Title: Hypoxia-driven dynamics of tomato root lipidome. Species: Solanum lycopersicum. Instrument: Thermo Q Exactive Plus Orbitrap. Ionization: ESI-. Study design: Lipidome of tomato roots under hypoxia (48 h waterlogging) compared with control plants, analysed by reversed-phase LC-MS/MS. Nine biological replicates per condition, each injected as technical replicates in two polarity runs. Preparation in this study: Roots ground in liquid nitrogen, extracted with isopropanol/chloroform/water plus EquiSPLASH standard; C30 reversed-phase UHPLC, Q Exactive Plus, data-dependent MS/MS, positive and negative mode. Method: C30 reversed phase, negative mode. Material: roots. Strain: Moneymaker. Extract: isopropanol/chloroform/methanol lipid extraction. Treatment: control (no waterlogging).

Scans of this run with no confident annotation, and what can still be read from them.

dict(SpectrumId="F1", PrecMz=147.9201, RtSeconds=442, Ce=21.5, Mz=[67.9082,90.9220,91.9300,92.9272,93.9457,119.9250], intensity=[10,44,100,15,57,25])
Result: Likely inorganic or metal-containing ion.

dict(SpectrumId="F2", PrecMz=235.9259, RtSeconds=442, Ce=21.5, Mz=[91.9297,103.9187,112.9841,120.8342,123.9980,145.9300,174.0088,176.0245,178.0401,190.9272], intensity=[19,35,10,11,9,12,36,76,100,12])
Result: Likely inorganic or metal-containing ion. A better scan would help confirm this.

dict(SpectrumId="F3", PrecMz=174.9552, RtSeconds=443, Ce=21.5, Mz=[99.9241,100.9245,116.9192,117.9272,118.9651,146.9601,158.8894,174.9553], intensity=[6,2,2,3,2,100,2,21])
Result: Likely inorganic or metal-containing ion.

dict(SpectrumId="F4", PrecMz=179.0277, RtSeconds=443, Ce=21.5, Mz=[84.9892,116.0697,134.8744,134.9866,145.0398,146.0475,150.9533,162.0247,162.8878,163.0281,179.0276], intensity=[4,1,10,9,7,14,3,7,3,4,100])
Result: Precursor loses H2S to 145.0398. No formula scored well. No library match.

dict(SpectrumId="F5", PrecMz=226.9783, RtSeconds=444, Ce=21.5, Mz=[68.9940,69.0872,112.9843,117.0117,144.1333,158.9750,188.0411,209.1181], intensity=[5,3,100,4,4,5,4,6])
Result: Likely inorganic or metal-containing ion. A better scan would help confirm this.

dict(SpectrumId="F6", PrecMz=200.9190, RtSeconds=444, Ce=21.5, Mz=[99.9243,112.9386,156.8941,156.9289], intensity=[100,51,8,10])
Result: Likely inorganic or metal-containing ion. The spectrum may be mixed.

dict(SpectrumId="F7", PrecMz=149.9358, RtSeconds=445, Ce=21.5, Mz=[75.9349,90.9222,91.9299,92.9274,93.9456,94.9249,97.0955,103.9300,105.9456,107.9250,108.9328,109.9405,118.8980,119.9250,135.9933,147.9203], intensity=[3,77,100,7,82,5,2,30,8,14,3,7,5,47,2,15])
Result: Likely inorganic or metal-containing ion.

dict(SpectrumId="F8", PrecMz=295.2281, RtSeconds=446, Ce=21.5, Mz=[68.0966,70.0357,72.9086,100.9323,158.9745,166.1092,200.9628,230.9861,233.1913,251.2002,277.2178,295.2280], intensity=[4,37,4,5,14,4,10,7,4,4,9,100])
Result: Tentative composition C18H31O3-.

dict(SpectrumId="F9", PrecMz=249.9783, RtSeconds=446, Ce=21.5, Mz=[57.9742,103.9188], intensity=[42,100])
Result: Likely inorganic or metal-containing ion. A better scan would help confirm this. The spectrum may be mixed.

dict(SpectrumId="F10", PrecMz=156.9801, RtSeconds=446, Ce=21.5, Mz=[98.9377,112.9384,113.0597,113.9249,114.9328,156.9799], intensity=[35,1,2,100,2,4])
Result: Likely inorganic or metal-containing ion.

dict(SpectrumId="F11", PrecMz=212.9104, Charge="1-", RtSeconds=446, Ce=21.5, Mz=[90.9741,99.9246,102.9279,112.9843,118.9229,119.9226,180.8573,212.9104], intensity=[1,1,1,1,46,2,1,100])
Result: Likely inorganic or metal-containing ion.

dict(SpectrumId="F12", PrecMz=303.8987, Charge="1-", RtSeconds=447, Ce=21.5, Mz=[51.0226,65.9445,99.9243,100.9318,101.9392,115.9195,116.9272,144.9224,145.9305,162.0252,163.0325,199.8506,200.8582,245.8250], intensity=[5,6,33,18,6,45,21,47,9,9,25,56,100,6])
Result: Likely inorganic or metal-containing ion.

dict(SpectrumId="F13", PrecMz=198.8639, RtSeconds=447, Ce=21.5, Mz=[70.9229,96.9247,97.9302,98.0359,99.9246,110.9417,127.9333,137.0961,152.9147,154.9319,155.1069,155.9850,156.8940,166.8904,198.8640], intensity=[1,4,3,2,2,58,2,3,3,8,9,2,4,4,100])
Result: Likely inorganic or metal-containing ion. The spectrum may be mixed.

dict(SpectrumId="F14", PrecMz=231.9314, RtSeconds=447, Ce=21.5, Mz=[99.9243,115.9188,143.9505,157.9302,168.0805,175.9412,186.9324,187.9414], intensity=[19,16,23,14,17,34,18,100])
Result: Likely inorganic or metal-containing ion. The spectrum may be mixed.

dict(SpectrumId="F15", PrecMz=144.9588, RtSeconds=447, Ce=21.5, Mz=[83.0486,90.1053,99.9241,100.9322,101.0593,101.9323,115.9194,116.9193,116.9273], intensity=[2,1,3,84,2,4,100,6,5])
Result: Likely inorganic or metal-containing ion. The spectrum may be mixed.

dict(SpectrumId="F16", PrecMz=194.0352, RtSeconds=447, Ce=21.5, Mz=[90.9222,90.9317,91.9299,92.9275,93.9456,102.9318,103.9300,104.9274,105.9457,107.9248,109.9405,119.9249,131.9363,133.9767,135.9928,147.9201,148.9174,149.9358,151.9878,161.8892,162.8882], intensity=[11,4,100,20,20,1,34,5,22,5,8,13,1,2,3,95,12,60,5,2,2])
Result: Likely inorganic or metal-containing ion. The spectrum may be mixed.

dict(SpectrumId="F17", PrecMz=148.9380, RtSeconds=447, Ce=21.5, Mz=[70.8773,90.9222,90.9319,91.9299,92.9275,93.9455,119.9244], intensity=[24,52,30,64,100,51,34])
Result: Likely inorganic or metal-containing ion. The spectrum may be mixed.

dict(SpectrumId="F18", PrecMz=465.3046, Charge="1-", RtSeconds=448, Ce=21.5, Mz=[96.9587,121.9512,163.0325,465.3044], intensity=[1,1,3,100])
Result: Tentative composition C27H45O4S-.

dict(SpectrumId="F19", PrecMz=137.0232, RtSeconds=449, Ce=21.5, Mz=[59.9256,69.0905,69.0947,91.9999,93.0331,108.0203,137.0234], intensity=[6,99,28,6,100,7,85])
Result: Precursor loses CO2 to 93.0331. No formula scored well. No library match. The spectrum may be mixed.
